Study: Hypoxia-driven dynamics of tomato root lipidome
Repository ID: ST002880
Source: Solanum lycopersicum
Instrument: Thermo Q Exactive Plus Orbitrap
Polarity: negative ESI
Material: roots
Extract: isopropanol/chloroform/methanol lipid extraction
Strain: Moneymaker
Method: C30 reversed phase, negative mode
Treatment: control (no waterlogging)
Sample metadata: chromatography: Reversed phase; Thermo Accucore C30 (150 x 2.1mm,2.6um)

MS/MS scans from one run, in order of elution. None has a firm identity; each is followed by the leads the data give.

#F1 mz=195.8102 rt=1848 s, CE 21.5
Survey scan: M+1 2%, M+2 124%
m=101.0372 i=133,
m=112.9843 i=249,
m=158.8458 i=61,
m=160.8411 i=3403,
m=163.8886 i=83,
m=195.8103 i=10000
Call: Reads as inorganic or metal-containing ion. Confidence 0.80.

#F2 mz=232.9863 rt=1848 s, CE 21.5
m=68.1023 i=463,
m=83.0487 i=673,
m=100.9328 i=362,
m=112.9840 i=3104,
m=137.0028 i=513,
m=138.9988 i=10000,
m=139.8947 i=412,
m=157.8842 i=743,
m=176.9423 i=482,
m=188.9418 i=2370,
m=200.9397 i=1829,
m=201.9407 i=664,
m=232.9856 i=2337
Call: Reads as inorganic or metal-containing ion. A better scan would help confirm this. Confidence 0.78. The spectrum may be mixed.

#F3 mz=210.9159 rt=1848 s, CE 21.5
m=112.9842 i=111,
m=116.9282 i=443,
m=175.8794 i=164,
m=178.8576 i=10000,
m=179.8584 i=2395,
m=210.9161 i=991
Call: Reads as inorganic or metal-containing ion. Confidence 0.80. The spectrum may be mixed.

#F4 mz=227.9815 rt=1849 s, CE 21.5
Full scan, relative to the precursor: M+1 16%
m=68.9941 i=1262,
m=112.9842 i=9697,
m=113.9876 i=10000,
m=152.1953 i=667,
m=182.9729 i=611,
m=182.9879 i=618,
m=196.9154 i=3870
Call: Reads as inorganic or metal-containing ion. Confidence 0.80.

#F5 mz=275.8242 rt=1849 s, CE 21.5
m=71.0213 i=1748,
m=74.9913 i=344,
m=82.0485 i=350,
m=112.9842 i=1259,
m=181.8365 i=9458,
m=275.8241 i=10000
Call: Reads as inorganic or metal-containing ion. Confidence 0.80.

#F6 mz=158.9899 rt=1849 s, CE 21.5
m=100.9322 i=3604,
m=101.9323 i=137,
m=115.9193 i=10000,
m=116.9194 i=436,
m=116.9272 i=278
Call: Reads as inorganic or metal-containing ion. Confidence 0.80. The spectrum may be mixed.

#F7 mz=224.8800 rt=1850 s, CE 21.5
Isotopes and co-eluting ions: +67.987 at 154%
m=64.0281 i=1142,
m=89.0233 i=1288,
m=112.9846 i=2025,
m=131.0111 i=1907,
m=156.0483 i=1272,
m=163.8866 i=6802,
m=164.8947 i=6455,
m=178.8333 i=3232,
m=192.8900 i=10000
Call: Reads as inorganic or metal-containing ion. Confidence 0.80.

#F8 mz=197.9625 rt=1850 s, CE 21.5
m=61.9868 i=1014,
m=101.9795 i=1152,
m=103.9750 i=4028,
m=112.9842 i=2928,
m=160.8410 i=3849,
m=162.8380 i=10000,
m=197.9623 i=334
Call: Reads as inorganic or metal-containing ion. Confidence 0.80. The spectrum may be mixed.

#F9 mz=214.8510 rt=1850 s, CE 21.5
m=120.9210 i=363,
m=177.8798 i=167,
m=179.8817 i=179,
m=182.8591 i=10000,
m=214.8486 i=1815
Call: Reads as inorganic or metal-containing ion. A better scan would help confirm this. Confidence 0.78. The spectrum may be mixed.

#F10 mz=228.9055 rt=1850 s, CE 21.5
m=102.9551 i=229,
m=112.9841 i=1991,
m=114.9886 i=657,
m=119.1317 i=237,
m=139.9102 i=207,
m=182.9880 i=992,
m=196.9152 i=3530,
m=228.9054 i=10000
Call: Reads as inorganic or metal-containing ion. Confidence 0.80.

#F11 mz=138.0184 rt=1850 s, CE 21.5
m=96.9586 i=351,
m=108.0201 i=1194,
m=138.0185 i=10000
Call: Reads as inorganic or metal-containing ion. A better scan would help confirm this. Confidence 0.78.

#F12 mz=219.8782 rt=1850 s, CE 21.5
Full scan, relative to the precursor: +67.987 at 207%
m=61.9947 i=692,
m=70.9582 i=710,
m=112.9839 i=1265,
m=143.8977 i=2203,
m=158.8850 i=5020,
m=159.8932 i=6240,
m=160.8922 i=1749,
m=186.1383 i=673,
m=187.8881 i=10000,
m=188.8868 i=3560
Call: Reads as inorganic or metal-containing ion. Confidence 0.80.

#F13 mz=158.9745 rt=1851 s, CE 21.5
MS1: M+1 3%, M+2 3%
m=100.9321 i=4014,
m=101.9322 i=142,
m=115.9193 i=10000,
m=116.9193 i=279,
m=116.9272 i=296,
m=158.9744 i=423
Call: Reads as inorganic or metal-containing ion. Confidence 0.80.

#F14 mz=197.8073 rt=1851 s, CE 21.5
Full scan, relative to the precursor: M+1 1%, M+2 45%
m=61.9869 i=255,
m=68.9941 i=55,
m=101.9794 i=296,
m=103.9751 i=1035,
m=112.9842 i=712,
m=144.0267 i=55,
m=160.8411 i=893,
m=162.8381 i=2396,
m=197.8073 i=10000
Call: Reads as inorganic or metal-containing ion. Confidence 0.80.

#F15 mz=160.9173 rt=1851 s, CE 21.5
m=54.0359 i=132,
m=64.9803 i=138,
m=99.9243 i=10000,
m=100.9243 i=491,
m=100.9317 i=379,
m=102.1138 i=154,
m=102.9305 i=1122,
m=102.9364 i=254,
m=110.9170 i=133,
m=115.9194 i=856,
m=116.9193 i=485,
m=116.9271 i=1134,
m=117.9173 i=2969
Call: Reads as inorganic or metal-containing ion. Confidence 0.80. The spectrum may be mixed.

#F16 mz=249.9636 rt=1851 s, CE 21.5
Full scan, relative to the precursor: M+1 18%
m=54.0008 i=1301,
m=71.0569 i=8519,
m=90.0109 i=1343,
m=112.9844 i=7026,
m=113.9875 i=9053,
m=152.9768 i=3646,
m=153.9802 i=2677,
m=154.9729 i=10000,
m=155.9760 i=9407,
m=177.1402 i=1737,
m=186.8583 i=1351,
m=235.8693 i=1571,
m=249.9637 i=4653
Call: Reads as inorganic or metal-containing ion. Confidence 0.80.

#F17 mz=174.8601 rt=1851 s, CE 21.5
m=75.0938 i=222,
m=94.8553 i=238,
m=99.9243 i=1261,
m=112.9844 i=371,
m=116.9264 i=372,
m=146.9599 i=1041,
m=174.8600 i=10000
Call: Reads as inorganic or metal-containing ion. Confidence 0.80.

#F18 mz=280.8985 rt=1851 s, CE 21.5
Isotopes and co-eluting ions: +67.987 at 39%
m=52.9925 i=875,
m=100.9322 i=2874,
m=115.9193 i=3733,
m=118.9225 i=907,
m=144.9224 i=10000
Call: Reads as inorganic or metal-containing ion. Confidence 0.80.

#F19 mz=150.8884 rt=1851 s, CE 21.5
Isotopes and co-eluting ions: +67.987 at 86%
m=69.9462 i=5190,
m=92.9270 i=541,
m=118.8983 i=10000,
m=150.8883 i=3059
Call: Reads as inorganic or metal-containing ion. A better scan would help confirm this. Confidence 0.78.

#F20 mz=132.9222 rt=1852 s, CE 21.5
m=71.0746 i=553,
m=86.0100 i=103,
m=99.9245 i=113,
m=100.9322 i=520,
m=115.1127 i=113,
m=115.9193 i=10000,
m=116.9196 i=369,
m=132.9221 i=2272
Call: Reads as inorganic or metal-containing ion. A better scan would help confirm this. Confidence 0.75.

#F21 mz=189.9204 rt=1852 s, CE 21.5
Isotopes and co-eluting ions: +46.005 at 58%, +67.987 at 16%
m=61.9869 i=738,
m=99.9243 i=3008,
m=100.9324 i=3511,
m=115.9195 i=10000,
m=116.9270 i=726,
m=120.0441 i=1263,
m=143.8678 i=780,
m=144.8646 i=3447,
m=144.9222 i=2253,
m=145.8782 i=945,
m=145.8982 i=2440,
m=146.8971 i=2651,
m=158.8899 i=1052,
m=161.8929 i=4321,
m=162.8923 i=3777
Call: Reads as inorganic or metal-containing ion. Confidence 0.80.

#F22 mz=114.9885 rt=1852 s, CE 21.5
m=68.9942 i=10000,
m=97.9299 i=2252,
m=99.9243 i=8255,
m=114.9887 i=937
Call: Reads as inorganic or metal-containing ion. A better scan would help confirm this. Confidence 0.78. The spectrum may be mixed.

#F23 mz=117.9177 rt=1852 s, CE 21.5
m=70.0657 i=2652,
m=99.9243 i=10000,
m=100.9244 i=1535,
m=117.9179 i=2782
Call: Reads as inorganic or metal-containing ion. A better scan would help confirm this. Confidence 0.78. The spectrum may be mixed.

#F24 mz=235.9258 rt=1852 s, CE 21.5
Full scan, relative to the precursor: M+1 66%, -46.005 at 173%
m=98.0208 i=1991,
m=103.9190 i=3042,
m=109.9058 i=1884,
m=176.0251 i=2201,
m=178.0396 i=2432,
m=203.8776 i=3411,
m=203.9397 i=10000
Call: Reads as inorganic or metal-containing ion. Confidence 0.80.

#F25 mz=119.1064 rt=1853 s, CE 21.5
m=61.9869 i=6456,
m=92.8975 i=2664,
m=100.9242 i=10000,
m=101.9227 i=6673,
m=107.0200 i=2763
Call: Reads as inorganic or metal-containing ion. A better scan would help confirm this. Confidence 0.78. The spectrum may be mixed.
